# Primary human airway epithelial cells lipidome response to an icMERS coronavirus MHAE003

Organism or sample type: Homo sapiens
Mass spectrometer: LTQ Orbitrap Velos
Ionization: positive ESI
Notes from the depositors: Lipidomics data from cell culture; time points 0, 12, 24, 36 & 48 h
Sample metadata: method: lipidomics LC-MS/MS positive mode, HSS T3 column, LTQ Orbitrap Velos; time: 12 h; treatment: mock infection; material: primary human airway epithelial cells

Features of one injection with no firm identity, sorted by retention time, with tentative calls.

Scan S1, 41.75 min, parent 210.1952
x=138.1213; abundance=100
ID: Ion formula C12H24N3+; adduct and structure open. This scan alone may not settle the call. Some main peaks are unassigned, so the spectrum may be mixed.

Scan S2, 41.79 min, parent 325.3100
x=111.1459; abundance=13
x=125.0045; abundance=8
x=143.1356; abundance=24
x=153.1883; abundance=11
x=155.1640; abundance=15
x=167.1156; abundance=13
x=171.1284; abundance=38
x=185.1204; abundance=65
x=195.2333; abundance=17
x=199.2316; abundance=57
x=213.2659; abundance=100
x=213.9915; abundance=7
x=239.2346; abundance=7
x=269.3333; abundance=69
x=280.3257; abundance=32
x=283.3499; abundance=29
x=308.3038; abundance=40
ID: Ion formula C21H41O2+; adduct and structure open. This scan alone may not settle the call. Some main peaks are unassigned, so the spectrum may be mixed.

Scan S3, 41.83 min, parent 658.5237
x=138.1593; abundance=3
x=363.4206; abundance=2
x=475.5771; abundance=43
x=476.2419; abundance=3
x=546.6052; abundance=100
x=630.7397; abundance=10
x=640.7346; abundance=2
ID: Reads as inorganic or metal-containing ion. This scan alone may not settle the call.

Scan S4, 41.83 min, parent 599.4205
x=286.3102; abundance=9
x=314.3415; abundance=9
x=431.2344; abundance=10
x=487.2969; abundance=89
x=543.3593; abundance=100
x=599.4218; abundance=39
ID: Likely formula C37H59O4P ([M+H]+, ion C37H60O4P+).
Peak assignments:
599.4218: precursor
543.3593: C33H52O4P+
487.2969: C29H44O4P+
431.2344: C25H36O4P+

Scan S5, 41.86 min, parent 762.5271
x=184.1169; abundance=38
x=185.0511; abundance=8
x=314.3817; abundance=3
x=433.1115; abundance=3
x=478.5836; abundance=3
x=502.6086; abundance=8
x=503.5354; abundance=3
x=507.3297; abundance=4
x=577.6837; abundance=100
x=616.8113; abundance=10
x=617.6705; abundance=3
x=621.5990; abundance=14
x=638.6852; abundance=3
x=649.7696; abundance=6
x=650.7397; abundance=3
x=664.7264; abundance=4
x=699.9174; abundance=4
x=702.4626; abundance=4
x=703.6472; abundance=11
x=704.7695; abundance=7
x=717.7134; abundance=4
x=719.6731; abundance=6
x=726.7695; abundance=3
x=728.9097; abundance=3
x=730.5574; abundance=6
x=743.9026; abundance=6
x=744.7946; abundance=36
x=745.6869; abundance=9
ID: Ion formula C40H77NO10P+; adduct and structure open. This scan alone may not settle the call. Some main peaks are unassigned, so the spectrum may be mixed.

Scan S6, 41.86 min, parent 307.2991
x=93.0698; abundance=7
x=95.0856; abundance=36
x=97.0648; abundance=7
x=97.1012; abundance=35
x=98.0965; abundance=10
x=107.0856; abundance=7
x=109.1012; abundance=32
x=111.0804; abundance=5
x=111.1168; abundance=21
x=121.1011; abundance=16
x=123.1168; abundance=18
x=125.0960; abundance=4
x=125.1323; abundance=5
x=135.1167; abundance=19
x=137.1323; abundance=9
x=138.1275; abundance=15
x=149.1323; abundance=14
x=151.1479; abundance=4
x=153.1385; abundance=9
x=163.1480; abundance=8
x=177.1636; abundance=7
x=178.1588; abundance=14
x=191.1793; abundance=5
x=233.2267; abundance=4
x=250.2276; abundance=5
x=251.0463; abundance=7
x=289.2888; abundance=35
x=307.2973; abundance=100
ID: Ion formula C21H39O+; adduct and structure open.
Peak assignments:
307.2973: precursor
289.2888: C21H37+
233.2267: C17H29+
191.1793: C14H23+
177.1636: C13H21+
163.1480: C12H19+
151.1479: C11H19+
149.1323: C11H17+
137.1323: C10H17+
135.1167: C10H15+
125.1323: C9H17+
125.0960: C8H13O+
123.1168: C9H15+
121.1011: C9H13+
111.1168: C8H15+
111.0804: C7H11O+
109.1012: C8H13+
107.0856: C8H11+
97.1012: C7H13+
97.0648: C6H9O+
95.0856: C7H11+
93.0698: C7H9+

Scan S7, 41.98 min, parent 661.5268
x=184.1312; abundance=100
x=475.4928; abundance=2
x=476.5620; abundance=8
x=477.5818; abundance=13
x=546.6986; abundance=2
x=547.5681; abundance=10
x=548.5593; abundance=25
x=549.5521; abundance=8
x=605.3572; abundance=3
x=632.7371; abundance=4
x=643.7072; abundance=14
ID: Best ion formula, uncertain: C36H74N2O6P+. This scan alone may not settle the call. Some main peaks are unassigned, so the spectrum may be mixed.

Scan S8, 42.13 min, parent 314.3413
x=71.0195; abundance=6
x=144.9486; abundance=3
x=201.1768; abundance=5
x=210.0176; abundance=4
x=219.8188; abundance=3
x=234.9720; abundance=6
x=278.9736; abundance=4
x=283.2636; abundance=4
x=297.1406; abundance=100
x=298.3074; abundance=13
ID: Best ion formula, uncertain: C20H44NO+. This scan alone may not settle the call. Some main peaks are unassigned, so the spectrum may be mixed.

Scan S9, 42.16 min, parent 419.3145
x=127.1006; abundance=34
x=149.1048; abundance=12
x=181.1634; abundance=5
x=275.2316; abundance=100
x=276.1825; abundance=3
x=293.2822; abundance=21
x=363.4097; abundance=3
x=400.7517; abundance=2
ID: Best ion formula, uncertain: C26H43O4+. This scan alone may not settle the call. Some main peaks are unassigned, so the spectrum may be mixed.

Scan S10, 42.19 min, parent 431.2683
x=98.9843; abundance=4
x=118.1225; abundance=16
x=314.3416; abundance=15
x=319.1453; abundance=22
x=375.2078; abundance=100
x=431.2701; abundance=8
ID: Precursor loses C4H8 to 375.2078. Low-mass fragments fit 118.1225 C6H16NO+. Candidate ion formulas, none certain: C28H35N2O2+ 0.49. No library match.

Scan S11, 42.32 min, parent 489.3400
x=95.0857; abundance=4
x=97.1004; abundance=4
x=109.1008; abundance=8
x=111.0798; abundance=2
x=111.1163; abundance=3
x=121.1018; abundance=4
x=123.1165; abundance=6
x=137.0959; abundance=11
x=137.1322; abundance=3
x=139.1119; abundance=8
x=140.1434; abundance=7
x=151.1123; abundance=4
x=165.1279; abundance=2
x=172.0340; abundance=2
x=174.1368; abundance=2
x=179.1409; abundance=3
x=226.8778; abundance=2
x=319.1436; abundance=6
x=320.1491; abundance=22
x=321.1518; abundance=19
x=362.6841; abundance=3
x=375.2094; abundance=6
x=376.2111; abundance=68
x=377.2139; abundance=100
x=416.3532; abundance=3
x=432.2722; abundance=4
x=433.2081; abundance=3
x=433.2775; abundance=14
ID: Precursor loses C4H8 to 433.2775. Low-mass fragments fit 140.1434 C9H18N+, 123.1165 C9H15+, 109.1008 C8H13+. Formula: undetermined. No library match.

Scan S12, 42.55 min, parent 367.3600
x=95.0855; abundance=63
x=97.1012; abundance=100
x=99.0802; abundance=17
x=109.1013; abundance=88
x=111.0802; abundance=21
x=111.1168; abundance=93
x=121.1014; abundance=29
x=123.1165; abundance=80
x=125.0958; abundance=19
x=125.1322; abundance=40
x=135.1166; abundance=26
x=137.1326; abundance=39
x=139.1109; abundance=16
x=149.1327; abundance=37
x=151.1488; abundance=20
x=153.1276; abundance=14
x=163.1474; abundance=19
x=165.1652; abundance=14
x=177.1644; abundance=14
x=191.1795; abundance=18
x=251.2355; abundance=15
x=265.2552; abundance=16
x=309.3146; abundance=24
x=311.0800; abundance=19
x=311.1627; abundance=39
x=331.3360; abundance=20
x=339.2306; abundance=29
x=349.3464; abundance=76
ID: Low-mass fragments fit 151.1488 C11H19+, 149.1327 C11H17+, 137.1326 C10H17+, 135.1166 C10H15+, 125.1322 C9H17+, 123.1165 C9H15+, 121.1014 C9H13+, 111.1168 C8H15+, 109.1013 C8H13+, 97.1012 C7H13+, 95.0855 C7H11+. Formula: undetermined. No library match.

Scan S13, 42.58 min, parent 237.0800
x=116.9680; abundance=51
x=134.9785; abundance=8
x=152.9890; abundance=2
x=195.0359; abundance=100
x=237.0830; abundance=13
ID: Likely calcium adduct ion: CaC8H21O3S+.

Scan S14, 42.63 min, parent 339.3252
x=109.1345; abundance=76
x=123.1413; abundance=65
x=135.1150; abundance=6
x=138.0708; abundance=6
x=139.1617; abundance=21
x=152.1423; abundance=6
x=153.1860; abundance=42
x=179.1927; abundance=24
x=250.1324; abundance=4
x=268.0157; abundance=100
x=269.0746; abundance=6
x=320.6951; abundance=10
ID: Ion formula C22H43O2+; adduct and structure open. This scan alone may not settle the call. Some main peaks are unassigned, so the spectrum may be mixed.

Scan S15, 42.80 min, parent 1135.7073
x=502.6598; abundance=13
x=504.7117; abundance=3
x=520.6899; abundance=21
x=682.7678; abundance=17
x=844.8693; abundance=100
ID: Best ion formula, uncertain: C57H103N2O20+. This scan alone may not settle the call. Some main peaks are unassigned, so the spectrum may be mixed.

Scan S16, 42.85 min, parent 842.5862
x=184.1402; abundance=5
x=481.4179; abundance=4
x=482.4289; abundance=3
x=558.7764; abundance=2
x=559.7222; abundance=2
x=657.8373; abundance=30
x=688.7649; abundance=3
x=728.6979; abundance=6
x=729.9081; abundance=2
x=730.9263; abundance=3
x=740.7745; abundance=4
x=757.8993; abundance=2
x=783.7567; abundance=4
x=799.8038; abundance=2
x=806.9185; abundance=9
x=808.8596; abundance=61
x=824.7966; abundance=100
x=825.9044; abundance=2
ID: Best ion formula, uncertain: C46H85NO10P+. This scan alone may not settle the call. Some main peaks are unassigned, so the spectrum may be mixed.

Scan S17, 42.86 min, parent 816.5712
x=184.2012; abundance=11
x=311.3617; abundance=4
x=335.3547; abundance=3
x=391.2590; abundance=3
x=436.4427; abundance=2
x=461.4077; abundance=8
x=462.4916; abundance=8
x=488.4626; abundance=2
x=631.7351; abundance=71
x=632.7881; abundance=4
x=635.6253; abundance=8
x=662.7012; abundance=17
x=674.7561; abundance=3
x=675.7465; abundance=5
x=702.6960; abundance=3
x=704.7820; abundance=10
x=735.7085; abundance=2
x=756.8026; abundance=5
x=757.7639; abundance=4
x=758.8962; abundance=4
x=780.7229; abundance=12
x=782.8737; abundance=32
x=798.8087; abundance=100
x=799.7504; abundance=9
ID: Best ion formula, uncertain: C44H83NO10P+. This scan alone may not settle the call. Some main peaks are unassigned, so the spectrum may be mixed.

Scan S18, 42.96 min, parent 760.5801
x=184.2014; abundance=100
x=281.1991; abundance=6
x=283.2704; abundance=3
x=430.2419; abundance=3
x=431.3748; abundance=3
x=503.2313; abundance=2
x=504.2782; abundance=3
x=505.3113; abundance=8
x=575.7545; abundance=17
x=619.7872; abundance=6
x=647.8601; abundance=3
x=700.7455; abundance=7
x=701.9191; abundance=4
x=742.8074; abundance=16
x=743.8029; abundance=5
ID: Best ion formula, uncertain: C42H83NO8P+. Some main peaks are unassigned, so the spectrum may be mixed.

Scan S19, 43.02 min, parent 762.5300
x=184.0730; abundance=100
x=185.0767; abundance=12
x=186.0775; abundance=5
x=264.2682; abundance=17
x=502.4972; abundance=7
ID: Likely formula C40H76NO10P ([M+H]+, ion C40H77NO10P+). Likely class: Glycerophospholipids.
Peak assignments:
502.4972: C34H64NO+
264.2682: C18H34N+
184.0730: C5H15NO4P+
